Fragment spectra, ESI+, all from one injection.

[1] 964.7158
data = [(67.0550, 0.23, "C5H7+"), (69.0706, 0.23, "C5H9+"), (71.0862, 0.17, "C5H11+"), (73.0292, 0.19, "C3H5O2+"), (81.0705, 0.45, "C6H9+"), (83.0861, 0.16, "C6H11+"), (87.0447, 0.55, "C4H7O2+"), (89.0603, 1.00, "C4H9O2+"), (91.0583, 0.38), (93.0705, 0.15, "C7H9+"), (95.0861, 0.39, "C7H11+"), (97.0653, 0.13, "C6H9O+"), (97.1017, 0.12, "C7H13+"), (99.0809, 0.19, "C6H11O+"), (101.0602, 0.19, "C5H9O2+"), (105.0340, 0.23, "C7H5O+"), (109.1016, 0.27, "C8H13+"), (113.0600, 0.91, "C6H9O2+"), (115.0757, 0.32, "C6H11O2+"), (117.0913, 0.48, "C6H13O2+"), (121.1014, 0.14, "C9H13+"), (123.1171, 0.14, "C9H15+"), (133.0861, 0.35), (135.1169, 0.11, "C10H15+"), (149.0234, 0.13), (167.0554, 0.19, "C5H11O6+"), (173.0595, 0.11), (173.1322, 0.12, "C13H17+"), (184.0731, 0.11), (225.0427, 0.22), (227.2004, 0.31, "C14H27O2+"), (278.2840, 0.14, "C19H36N+"), (285.0093, 0.15, "C7H9O12+"), (299.0616, 0.26), (307.2631, 0.12, "C20H35O2+"), (359.0273, 0.11)]
Interpretation: Ion formula probably C48H102NO17+. This spectrum alone may not be enough to confirm it. It comes off at 2984 s.

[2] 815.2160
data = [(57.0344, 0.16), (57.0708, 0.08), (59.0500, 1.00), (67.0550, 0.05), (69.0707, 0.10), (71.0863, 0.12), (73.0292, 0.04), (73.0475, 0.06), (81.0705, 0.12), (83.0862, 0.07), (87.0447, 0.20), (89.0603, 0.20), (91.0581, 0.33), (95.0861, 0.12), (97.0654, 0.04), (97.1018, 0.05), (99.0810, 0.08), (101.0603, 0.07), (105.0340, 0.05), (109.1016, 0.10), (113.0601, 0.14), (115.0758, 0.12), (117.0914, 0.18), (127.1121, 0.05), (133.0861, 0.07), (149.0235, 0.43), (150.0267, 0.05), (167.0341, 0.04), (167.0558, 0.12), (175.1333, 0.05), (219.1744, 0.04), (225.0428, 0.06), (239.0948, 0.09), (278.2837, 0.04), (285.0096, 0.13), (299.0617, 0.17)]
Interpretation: By mass alone: 89.0603 C4H9O2+, 87.0447 C4H7O2+, 83.0862 C6H11+, 81.0705 C6H9+, 71.0863 C5H11+, 69.0707 C5H9+, 67.0550 C5H7+, 59.0500 C3H7O+, 57.0708 C4H9+, 57.0344 C3H5O+. Possible markers: 89.0603 (polyethylene glycol unit). No formula scored well. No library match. It comes off at 2989 s.

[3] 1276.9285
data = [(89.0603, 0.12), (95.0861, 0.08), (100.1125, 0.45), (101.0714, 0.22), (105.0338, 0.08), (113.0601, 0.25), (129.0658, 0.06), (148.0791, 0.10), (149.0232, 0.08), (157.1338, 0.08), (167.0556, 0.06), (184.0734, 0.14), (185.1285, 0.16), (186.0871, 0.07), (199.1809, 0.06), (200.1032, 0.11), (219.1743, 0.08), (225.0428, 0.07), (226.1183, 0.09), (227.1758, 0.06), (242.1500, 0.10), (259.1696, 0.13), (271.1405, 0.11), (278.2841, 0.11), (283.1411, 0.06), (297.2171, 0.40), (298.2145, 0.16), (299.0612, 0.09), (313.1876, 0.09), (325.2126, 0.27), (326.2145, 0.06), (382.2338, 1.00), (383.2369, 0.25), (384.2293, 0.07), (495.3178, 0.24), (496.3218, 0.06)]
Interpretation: By mass alone: 101.0714 C4H9N2O+, 100.1125 C6H14N+, 89.0603 C4H9O2+. No formula scored well. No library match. It comes off at 3000 s.

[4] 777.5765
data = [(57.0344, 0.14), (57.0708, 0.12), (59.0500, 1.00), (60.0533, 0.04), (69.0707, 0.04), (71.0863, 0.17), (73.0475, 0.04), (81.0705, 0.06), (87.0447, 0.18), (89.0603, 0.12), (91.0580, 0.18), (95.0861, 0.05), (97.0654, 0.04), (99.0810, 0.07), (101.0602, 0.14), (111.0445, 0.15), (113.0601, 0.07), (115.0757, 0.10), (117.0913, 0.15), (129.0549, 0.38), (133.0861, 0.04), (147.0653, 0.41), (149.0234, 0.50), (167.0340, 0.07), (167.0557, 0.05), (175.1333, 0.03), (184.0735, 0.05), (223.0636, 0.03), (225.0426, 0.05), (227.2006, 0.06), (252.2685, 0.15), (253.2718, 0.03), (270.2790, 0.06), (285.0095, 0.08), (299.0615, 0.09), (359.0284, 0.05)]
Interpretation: By mass alone: 89.0603 C4H9O2+, 87.0447 C4H7O2+, 81.0705 C6H9+, 71.0863 C5H11+, 59.0500 C3H7O+, 57.0708 C4H9+, 57.0344 C3H5O+. No formula scored well. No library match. It comes off at 2982 s.

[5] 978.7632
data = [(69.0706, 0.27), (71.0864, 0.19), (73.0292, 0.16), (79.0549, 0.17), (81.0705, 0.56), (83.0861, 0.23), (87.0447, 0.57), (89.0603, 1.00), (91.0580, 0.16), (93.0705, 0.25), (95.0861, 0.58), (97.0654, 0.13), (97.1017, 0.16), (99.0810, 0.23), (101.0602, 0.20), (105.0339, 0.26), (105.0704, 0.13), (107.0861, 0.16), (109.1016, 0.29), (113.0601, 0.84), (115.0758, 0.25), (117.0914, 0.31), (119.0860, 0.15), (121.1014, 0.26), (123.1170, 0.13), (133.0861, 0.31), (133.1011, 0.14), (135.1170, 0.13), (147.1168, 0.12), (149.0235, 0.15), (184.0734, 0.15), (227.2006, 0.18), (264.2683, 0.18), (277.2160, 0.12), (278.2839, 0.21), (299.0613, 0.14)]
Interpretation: By mass alone: 97.1017 C7H13+, 89.0603 C4H9O2+, 87.0447 C4H7O2+, 83.0861 C6H11+, 81.0705 C6H9+, 79.0549 C6H7+, 73.0292 C3H5O2+, 71.0864 C5H11+, 69.0706 C5H9+. Possible markers: 89.0603 (polyethylene glycol unit). No formula scored well. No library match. It comes off at 2977 s.

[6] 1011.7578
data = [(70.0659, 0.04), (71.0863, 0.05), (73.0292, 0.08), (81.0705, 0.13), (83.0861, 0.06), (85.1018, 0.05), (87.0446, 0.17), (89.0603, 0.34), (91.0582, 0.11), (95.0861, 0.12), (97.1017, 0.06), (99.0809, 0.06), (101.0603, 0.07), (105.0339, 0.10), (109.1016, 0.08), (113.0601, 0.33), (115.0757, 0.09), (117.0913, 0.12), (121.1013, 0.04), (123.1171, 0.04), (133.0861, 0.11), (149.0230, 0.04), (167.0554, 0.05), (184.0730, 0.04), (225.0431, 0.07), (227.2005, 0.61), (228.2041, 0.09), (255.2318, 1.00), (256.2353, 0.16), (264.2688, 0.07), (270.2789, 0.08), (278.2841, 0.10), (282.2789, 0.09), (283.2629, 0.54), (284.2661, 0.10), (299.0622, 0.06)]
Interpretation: By mass alone: 97.1017 C7H13+, 89.0603 C4H9O2+, 87.0446 C4H7O2+, 83.0861 C6H11+, 81.0705 C6H9+, 73.0292 C3H5O2+. Possible markers: 89.0603 (polyethylene glycol unit). No formula scored well. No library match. It comes off at 2979 s.

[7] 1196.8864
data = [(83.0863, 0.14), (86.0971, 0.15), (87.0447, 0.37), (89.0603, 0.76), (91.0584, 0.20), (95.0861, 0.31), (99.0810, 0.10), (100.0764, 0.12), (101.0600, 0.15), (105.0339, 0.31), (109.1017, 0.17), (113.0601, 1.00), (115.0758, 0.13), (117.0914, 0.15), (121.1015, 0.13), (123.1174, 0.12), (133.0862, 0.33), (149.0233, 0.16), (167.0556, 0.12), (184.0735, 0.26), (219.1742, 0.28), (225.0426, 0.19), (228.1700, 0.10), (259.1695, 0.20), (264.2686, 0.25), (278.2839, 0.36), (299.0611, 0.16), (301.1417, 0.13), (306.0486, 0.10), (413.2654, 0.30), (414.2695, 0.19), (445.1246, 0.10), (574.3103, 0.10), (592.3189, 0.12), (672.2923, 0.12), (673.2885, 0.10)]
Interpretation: By mass alone: 89.0603 C4H9O2+, 87.0447 C4H7O2+, 86.0971 C5H12N+, 83.0863 C6H11+. Possible markers: 89.0603 (polyethylene glycol unit). No formula scored well. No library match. It comes off at 2980 s.

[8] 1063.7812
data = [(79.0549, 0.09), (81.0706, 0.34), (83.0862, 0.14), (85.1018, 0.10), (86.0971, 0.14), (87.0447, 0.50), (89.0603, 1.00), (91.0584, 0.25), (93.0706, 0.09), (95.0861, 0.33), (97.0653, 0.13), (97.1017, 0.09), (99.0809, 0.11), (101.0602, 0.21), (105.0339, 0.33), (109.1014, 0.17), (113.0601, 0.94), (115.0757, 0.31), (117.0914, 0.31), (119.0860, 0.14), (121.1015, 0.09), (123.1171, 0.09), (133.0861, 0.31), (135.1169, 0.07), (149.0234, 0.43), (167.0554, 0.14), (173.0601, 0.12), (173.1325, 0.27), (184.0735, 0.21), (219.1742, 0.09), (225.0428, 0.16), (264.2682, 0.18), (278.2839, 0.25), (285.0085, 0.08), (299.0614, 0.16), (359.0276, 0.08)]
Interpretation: By mass alone: 97.1017 C7H13+, 93.0706 C7H9+, 89.0603 C4H9O2+, 87.0447 C4H7O2+, 86.0971 C5H12N+, 85.1018 C6H13+, 83.0862 C6H11+, 81.0706 C6H9+, 79.0549 C6H7+. Possible markers: 89.0603 (polyethylene glycol unit). No formula scored well. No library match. It comes off at 2979 s.

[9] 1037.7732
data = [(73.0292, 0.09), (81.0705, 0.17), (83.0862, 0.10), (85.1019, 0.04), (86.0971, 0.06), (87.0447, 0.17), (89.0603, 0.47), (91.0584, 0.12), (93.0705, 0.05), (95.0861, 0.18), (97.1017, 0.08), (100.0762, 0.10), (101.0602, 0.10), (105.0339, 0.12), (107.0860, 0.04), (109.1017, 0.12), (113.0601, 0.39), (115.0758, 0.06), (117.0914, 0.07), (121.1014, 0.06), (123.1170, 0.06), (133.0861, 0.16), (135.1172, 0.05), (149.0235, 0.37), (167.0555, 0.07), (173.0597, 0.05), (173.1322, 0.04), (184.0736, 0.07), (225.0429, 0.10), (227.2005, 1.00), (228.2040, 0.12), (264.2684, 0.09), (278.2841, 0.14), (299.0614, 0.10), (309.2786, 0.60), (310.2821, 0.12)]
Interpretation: By mass alone: 97.1017 C7H13+, 89.0603 C4H9O2+, 87.0447 C4H7O2+, 86.0971 C5H12N+, 83.0862 C6H11+, 81.0705 C6H9+, 73.0292 C3H5O2+. Possible markers: 89.0603 (polyethylene glycol unit). No formula scored well. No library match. It comes off at 2995 s.

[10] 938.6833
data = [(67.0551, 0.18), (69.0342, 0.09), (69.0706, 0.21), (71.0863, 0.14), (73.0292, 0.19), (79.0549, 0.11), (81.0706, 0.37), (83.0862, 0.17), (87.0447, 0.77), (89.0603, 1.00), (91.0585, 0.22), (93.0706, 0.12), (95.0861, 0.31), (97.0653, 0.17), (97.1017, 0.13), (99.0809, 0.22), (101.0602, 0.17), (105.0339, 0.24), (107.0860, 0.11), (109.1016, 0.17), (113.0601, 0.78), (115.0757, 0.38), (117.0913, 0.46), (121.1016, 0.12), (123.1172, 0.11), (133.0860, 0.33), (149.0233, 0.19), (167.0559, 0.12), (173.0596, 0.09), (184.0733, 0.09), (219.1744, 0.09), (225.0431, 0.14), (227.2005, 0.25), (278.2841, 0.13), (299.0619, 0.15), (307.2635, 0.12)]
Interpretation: By mass alone: 97.1017 C7H13+, 93.0706 C7H9+, 89.0603 C4H9O2+, 87.0447 C4H7O2+, 83.0862 C6H11+, 81.0706 C6H9+, 79.0549 C6H7+, 73.0292 C3H5O2+, 71.0863 C5H11+, 69.0706 C5H9+, 67.0551 C5H7+. Possible markers: 89.0603 (polyethylene glycol unit). No formula scored well. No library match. It comes off at 2982 s.

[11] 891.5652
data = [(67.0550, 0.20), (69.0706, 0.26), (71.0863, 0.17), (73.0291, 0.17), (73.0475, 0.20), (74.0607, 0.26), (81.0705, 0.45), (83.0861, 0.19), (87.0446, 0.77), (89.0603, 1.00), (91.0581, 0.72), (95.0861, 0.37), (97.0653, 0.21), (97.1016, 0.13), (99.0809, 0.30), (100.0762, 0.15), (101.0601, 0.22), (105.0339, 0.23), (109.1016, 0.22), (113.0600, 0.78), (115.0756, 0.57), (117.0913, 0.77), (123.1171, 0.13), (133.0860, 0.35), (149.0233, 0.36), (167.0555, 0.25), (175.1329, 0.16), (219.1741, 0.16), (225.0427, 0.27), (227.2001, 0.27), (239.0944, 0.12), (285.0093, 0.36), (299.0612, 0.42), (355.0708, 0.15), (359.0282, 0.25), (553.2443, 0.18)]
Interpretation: By mass alone: 97.1016 C7H13+, 89.0603 C4H9O2+, 87.0446 C4H7O2+, 83.0861 C6H11+, 81.0705 C6H9+, 74.0607 C3H8NO+, 73.0291 C3H5O2+, 71.0863 C5H11+, 69.0706 C5H9+, 67.0550 C5H7+. Possible markers: 89.0603 (polyethylene glycol unit). No formula scored well. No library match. It comes off at 2986 s.

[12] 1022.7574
data = [(73.0291, 0.19, "C3H5O2+"), (73.0475, 0.11), (81.0705, 0.31, "C6H9+"), (83.0862, 0.13, "C6H11+"), (86.0971, 0.11), (87.0447, 0.47, "C4H7O2+"), (89.0604, 1.00, "C4H9O2+"), (91.0583, 0.35), (93.0705, 0.10, "C7H9+"), (95.0861, 0.30, "C7H11+"), (97.0655, 0.12, "C6H9O+"), (97.1016, 0.11, "C7H13+"), (99.0809, 0.16, "C6H11O+"), (100.0763, 0.13), (101.0603, 0.23, "C5H9O2+"), (105.0340, 0.26, "C7H5O+"), (107.0860, 0.10, "C8H11+"), (109.1017, 0.20, "C8H13+"), (113.0601, 0.90, "C6H9O2+"), (115.0757, 0.28, "C6H11O2+"), (117.0913, 0.41, "C6H13O2+"), (121.1012, 0.10, "C9H13+"), (123.1170, 0.12, "C9H15+"), (133.0861, 0.36), (149.0235, 0.22), (167.0555, 0.21, "C5H11O6+"), (173.0598, 0.13), (184.0738, 0.17), (225.0427, 0.19), (239.0936, 0.12, "C12H15O5+"), (259.1690, 0.14, "C17H23O2+"), (264.2684, 0.42, "C18H34N+"), (278.2841, 0.56, "C19H36N+"), (285.0092, 0.09, "C7H9O12+"), (299.0617, 0.25), (359.0290, 0.10)]
Interpretation: Ion formula probably C51H108NO18+. This spectrum alone may not be enough to confirm it. It comes off at 2980 s.

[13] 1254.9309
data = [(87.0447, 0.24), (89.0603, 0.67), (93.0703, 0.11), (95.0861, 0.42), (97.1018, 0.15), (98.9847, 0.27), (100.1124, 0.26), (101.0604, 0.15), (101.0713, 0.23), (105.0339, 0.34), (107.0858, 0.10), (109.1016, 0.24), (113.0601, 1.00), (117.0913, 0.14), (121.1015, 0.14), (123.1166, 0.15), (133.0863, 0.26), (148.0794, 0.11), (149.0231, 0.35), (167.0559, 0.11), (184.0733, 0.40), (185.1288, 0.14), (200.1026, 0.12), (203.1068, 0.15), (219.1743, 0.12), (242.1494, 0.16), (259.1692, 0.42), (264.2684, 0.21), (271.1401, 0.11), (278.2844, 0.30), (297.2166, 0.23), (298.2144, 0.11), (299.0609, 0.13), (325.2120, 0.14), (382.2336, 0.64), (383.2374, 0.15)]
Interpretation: By mass alone: 101.0713 C4H9N2O+, 100.1124 C6H14N+, 97.1018 C7H13+, 89.0603 C4H9O2+, 87.0447 C4H7O2+. Possible markers: 89.0603 (polyethylene glycol unit). No formula scored well. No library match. It comes off at 2987 s.

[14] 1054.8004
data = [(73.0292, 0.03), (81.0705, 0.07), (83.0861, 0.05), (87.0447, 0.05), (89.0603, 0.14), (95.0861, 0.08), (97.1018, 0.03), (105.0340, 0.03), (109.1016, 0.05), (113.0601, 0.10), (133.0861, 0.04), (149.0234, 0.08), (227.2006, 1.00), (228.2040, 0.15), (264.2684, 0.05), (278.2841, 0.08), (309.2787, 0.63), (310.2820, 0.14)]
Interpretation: By mass alone: 89.0603 C4H9O2+, 87.0447 C4H7O2+, 81.0705 C6H9+. No formula scored well. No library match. It comes off at 2992 s.

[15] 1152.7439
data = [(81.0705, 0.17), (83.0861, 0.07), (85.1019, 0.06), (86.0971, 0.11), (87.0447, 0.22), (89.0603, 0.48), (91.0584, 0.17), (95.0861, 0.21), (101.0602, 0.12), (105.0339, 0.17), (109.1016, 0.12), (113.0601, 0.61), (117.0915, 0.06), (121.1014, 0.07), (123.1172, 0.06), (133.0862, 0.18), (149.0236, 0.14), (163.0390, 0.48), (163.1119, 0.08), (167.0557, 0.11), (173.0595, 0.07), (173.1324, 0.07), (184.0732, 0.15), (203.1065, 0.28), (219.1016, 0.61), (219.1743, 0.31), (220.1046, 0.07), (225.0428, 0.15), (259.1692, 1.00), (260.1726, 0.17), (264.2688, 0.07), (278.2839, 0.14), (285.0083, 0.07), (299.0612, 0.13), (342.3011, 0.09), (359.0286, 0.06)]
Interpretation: By mass alone: 89.0603 C4H9O2+, 87.0447 C4H7O2+, 86.0971 C5H12N+, 85.1019 C6H13+, 83.0861 C6H11+, 81.0705 C6H9+. Possible markers: 89.0603 (polyethylene glycol unit). No formula scored well. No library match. It comes off at 2990 s.

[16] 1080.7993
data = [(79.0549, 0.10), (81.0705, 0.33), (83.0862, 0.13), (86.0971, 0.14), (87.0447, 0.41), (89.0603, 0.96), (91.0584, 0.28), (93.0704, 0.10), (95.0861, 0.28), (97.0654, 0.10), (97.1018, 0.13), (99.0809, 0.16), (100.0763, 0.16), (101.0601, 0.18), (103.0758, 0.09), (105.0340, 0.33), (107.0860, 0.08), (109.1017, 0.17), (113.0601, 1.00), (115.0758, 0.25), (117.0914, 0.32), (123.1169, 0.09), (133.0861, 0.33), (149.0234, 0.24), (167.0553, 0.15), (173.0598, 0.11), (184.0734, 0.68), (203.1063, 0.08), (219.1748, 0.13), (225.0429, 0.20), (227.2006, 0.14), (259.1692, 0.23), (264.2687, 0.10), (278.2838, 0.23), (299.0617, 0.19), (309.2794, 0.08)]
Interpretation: By mass alone: 97.1018 C7H13+, 89.0603 C4H9O2+, 87.0447 C4H7O2+, 86.0971 C5H12N+, 83.0862 C6H11+, 81.0705 C6H9+, 79.0549 C6H7+. Possible markers: 89.0603 (polyethylene glycol unit). No formula scored well. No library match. It comes off at 2990 s.

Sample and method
Source: Theonella swinhoei
MS platform: Q Exactive
Sample: strain: yellow chemotype
Data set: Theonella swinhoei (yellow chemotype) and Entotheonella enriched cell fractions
